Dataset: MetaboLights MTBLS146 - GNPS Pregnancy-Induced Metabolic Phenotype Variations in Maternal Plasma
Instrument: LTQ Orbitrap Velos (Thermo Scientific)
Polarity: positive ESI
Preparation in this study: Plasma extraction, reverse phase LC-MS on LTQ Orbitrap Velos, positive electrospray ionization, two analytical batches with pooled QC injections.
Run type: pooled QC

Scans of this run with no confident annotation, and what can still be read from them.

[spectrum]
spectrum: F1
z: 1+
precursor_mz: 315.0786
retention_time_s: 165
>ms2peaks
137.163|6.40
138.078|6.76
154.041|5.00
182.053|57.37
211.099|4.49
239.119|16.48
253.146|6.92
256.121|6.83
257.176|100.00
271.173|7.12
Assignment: Tentative composition C10H16N2NaO8+. This scan alone may not settle the call. Much of the strong signal is not assigned to this ion.

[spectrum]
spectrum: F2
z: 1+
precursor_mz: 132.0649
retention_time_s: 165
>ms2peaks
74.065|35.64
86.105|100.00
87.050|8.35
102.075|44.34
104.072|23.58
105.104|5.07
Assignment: Tentative composition C5H10NO3+. This scan alone may not settle the call. Much of the strong signal is not assigned to this ion.

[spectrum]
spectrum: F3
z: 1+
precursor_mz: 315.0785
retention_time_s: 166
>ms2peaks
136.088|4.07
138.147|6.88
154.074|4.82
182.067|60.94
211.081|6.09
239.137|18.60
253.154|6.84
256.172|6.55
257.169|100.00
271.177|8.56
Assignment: Tentative composition C10H16N2NaO8+. This scan alone may not settle the call. Much of the strong signal is not assigned to this ion.

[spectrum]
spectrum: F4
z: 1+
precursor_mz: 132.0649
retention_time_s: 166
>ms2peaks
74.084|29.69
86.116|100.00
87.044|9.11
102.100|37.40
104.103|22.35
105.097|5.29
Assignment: Tentative composition C5H10NO3+. This scan alone may not settle the call. Much of the strong signal is not assigned to this ion.

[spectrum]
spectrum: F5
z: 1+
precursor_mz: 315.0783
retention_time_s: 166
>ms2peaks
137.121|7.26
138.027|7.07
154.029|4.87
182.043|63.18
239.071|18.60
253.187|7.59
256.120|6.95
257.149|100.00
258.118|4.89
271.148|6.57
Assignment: The ion is C10H16N2NaO8+. This scan alone may not settle the call. Much of the strong signal is not assigned to this ion.

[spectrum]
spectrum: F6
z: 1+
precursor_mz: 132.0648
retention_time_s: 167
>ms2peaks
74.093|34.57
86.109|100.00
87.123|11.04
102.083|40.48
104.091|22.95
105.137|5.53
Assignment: Tentative composition C5H10NO3+. This scan alone may not settle the call. Much of the strong signal is not assigned to this ion.

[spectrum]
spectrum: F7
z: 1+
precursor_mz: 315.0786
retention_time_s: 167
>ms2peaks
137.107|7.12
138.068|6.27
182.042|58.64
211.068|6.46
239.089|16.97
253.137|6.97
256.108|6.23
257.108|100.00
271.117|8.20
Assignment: The ion is C10H16N2NaO8+. This scan alone may not settle the call. Much of the strong signal is not assigned to this ion.

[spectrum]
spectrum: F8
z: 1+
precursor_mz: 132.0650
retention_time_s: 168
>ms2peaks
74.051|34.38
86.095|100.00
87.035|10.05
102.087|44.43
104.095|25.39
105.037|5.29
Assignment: Tentative composition C5H10NO3+. This scan alone may not settle the call. Much of the strong signal is not assigned to this ion.

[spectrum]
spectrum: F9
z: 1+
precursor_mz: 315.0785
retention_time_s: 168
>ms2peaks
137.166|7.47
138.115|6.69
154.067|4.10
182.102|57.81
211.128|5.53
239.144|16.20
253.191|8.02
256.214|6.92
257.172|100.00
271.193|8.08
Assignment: Tentative composition C10H16N2NaO8+. This scan alone may not settle the call. Much of the strong signal is not assigned to this ion.

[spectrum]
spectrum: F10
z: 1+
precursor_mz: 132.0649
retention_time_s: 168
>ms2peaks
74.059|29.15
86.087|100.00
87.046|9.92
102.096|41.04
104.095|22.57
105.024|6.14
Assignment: Tentative composition C5H10NO3+. This scan alone may not settle the call. Much of the strong signal is not assigned to this ion.

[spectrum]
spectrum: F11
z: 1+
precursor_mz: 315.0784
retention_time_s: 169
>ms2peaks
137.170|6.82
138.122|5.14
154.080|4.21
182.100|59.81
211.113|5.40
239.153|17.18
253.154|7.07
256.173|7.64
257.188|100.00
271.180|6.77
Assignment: Tentative composition C10H16N2NaO8+. This scan alone may not settle the call. Much of the strong signal is not assigned to this ion.

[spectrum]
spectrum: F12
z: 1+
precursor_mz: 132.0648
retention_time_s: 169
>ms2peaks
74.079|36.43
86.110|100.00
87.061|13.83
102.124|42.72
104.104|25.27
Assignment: Tentative composition C5H10NO3+. This scan alone may not settle the call. Much of the strong signal is not assigned to this ion.

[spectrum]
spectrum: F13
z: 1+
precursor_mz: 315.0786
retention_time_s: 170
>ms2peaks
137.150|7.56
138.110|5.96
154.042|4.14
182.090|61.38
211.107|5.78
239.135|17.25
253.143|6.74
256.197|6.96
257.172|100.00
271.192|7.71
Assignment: Tentative composition C10H16N2NaO8+. This scan alone may not settle the call. Much of the strong signal is not assigned to this ion.

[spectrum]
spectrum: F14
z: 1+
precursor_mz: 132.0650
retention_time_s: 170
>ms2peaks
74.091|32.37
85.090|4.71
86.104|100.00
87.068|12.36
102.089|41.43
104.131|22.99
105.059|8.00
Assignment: Tentative composition C5H10NO3+. This scan alone may not settle the call. Much of the strong signal is not assigned to this ion.

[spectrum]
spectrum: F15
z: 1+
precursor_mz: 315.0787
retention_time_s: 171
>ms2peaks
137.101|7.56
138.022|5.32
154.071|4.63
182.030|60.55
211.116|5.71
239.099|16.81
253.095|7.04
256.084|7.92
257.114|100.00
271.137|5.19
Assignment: Tentative composition C10H16N2NaO8+. This scan alone may not settle the call. Much of the strong signal is not assigned to this ion.
